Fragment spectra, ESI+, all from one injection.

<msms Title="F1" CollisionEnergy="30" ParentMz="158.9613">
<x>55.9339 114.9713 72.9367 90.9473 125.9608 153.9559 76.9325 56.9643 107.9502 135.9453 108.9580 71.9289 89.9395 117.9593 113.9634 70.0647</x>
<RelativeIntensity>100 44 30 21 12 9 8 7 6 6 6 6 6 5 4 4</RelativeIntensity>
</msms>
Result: Likely inorganic or metal-containing ion. Confidence 0.80.

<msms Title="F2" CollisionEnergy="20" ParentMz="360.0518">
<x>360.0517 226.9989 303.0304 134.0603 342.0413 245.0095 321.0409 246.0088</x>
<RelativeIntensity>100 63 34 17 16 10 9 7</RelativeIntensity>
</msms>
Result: Losses from the precursor: H2O to 342.0413. Ranked ion formulas (unconfirmed): C14H16Cl2N3O4+, score 0.14. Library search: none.

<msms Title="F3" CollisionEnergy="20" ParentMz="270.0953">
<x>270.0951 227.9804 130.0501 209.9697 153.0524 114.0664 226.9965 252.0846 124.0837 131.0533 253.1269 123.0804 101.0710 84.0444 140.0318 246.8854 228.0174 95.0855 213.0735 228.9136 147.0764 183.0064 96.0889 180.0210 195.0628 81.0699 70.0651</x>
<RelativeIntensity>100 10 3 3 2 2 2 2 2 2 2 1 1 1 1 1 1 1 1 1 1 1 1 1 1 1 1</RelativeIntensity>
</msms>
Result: Losses from the precursor: H2O to 252.0846. Fragments with one fitting formula: 147.0764 C5H11N2O3+, 130.0501 C5H8NO3+, 123.0804 C8H11O+, 114.0664 C4H8N3O+, 101.0710 C4H9N2O+, 95.0855 C7H11+, 84.0444 C4H6NO+, 81.0699 C6H9+, 70.0651 C4H8N+. No formula scored well. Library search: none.

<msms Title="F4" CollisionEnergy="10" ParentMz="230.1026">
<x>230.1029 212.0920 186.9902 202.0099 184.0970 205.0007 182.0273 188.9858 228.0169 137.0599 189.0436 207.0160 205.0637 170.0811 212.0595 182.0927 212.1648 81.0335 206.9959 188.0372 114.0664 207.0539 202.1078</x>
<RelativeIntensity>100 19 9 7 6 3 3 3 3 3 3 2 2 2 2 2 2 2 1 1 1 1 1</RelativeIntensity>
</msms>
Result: Ion C10H16NO5+, likely [M+H]+ of C10H15NO5; structure open.

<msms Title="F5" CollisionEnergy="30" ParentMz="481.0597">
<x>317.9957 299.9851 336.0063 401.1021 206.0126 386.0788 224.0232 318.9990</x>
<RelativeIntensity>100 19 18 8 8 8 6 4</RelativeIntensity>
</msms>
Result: Ranked ion formulas (unconfirmed): C16H21N2O11S2+, score 0.09. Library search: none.

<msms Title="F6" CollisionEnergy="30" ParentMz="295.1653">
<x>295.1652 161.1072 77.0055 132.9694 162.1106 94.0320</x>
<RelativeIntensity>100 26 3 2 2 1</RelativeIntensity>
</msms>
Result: Fragments with one fitting formula: 161.1072 C10H13N2+. Ranked ion formulas (unconfirmed): C15H23N2O4+, score 0.23. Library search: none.

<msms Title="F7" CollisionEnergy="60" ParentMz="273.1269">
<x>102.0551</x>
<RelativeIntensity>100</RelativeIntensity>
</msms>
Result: Ion C12H21N2O3S+, likely [M+H]+ of C12H20N2O3S; structure open. This scan alone may not settle the call. Confidence 0.87.
Peak formulas, by exact mass: m/z 102.0551 C4H8NO2+

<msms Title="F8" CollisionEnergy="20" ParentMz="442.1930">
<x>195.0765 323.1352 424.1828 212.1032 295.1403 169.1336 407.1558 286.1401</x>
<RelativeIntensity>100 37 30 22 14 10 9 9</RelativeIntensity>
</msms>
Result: Losses from the precursor: H2O to 424.1828. Fragments with one fitting formula: 169.1336 C9H17N2O+. Ranked ion formulas (unconfirmed): C18H28N5O8+, score 0.18. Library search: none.

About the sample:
Organism listed for the study: Homo sapiens
Project: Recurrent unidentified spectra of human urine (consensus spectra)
